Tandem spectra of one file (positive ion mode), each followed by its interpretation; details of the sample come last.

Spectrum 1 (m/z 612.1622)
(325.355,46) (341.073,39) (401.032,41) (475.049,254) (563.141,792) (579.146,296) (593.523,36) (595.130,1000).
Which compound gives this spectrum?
Likely siloxane background ion. This scan alone may not settle the call. RT 863 s.

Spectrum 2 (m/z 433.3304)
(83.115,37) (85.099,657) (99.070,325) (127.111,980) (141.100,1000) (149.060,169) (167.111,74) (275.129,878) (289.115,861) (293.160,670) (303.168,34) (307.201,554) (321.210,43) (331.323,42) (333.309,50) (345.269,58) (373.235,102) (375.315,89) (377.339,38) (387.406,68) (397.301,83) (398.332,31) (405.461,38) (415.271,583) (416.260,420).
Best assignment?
Ion formula probably C27H45O4+. Much of the strong signal is not assigned to this ion. RT 864 s.

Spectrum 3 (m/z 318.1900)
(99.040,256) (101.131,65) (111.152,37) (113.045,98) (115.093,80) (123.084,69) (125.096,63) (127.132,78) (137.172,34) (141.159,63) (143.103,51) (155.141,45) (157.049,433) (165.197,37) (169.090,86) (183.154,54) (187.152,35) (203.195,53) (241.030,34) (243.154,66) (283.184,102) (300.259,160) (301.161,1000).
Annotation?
Composition C15H28NO6+; not identified further. This scan alone may not settle the call. RT 866 s.

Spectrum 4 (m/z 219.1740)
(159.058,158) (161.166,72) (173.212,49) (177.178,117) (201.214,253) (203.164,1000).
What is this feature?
Ion formula probably C15H23O+. This scan alone may not settle the call. Much of the strong signal is not assigned to this ion. RT 876 s.

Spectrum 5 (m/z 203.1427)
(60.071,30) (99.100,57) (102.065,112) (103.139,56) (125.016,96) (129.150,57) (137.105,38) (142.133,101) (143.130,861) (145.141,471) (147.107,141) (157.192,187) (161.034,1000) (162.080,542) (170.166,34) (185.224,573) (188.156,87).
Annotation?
Ion formula probably C14H19O+. This scan alone may not settle the call. Much of the strong signal is not assigned to this ion. RT 883 s.

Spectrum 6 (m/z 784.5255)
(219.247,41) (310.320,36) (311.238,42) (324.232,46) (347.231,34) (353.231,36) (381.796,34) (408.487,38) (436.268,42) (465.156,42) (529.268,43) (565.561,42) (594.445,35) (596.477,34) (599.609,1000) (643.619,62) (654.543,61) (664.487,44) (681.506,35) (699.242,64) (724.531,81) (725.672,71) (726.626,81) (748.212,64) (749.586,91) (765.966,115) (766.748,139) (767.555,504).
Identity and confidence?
Ion formula probably C48H70N3O6+. This ion alone may not settle the call. Much of the strong signal is not assigned to this ion. RT 883 s.

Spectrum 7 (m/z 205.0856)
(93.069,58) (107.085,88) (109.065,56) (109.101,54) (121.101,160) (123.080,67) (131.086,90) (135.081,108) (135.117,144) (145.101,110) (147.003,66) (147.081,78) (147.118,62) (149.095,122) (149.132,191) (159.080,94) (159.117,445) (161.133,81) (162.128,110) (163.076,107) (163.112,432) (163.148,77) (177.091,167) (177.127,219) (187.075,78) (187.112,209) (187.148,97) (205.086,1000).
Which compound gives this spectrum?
Ion formula probably C12H13O3+. This scan alone may not settle the call. RT 891 s.

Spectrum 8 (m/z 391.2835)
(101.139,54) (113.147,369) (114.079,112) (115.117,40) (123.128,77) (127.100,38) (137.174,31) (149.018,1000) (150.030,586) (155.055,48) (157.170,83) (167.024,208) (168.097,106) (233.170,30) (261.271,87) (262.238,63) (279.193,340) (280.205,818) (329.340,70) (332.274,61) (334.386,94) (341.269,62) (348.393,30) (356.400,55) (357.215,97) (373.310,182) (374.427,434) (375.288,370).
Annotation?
Likely formula C24H38O4 ([M+H]+, ion C24H39O4+). Much of the strong signal is not assigned to this ion. RT 897 s.

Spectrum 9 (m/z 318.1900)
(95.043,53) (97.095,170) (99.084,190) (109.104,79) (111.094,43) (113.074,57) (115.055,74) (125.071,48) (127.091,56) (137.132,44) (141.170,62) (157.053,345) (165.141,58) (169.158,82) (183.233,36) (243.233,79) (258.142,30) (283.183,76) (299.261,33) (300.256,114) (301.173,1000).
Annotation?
Composition C15H28NO6+; not identified further. This scan alone may not settle the call. Much of the strong signal is not assigned to this ion. RT 898 s.

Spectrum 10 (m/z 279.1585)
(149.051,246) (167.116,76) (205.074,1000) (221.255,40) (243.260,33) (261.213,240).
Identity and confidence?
Composition C16H23O4+; not identified further. This scan alone may not settle the call. Much of the strong signal is not assigned to this ion. RT 899 s.

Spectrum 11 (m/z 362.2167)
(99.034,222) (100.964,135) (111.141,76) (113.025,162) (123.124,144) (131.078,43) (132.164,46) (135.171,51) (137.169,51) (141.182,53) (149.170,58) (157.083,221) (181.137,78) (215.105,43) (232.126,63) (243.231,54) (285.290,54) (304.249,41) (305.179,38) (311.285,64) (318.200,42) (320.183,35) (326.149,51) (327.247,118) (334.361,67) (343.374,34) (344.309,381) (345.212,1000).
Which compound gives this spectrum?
Composition C17H32NO7+; not identified further. This scan alone may not settle the call. RT 904 s.

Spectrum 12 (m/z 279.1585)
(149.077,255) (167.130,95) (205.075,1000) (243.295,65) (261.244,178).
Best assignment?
Composition C16H23O4+; not identified further. This scan alone may not settle the call. Much of the strong signal is not assigned to this ion. RT 922 s.

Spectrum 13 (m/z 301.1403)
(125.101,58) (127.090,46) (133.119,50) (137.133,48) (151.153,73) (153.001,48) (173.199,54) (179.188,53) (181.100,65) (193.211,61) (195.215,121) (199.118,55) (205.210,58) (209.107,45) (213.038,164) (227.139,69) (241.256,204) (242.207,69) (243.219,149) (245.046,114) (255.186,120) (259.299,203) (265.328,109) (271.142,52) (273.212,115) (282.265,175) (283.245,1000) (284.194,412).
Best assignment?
Composition C16H22NaO4+; not identified further. This ion alone may not settle the call. Much of the strong signal is not assigned to this ion. RT 924 s.

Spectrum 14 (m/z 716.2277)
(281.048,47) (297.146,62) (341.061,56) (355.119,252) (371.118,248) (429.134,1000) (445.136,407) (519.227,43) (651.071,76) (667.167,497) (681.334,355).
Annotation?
Likely siloxane background ion. This scan alone may not settle the call. RT 926 s.

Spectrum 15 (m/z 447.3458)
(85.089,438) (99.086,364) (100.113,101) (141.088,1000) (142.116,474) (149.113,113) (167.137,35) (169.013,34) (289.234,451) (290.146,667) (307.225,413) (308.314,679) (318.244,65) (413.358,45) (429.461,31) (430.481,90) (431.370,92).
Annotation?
Ion formula probably C28H47O4+. Much of the strong signal is not assigned to this ion. RT 926 s.

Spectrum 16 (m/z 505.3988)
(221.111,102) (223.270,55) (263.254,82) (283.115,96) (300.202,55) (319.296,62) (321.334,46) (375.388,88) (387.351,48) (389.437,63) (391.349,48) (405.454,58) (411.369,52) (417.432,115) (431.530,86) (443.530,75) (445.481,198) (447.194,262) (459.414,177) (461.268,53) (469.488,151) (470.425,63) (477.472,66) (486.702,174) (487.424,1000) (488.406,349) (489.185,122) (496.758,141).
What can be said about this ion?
Ion formula probably C30H53N2O4+. This scan alone may not settle the call. Much of the strong signal is not assigned to this ion. RT 929 s.

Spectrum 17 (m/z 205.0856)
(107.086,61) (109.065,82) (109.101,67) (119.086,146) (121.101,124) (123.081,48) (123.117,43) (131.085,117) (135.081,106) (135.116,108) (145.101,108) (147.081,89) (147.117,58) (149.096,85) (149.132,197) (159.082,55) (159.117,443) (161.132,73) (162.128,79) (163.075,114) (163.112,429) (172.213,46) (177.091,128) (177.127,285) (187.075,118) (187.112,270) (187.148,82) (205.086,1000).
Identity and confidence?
Ion formula probably C12H13O3+. This scan alone may not settle the call. RT 930 s.

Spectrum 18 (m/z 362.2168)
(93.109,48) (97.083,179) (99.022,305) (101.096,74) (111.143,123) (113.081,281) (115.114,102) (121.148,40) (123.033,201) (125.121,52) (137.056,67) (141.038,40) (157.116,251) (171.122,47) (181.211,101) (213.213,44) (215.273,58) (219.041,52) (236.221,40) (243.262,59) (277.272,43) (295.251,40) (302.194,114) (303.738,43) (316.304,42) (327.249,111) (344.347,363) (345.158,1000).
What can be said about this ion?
Composition C17H32NO7+; not identified further. This scan alone may not settle the call. Much of the strong signal is not assigned to this ion. RT 941 s.

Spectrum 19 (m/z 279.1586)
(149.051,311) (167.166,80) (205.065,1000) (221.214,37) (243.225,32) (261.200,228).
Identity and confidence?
Composition C16H23O4+; not identified further. This scan alone may not settle the call. Much of the strong signal is not assigned to this ion. RT 944 s.

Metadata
Species: Homo sapiens
Instrument: LTQ Orbitrap Velos
Material: hepatocarcinoma cell line cells
Treatment: mock infection (no virus)
Method: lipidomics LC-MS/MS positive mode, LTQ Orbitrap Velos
Time: 0 h
Extract: chloroform/methanol lipid phase (MPLEx)
Data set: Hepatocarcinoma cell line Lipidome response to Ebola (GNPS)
Keywords: omics, lipidomics, Ebola
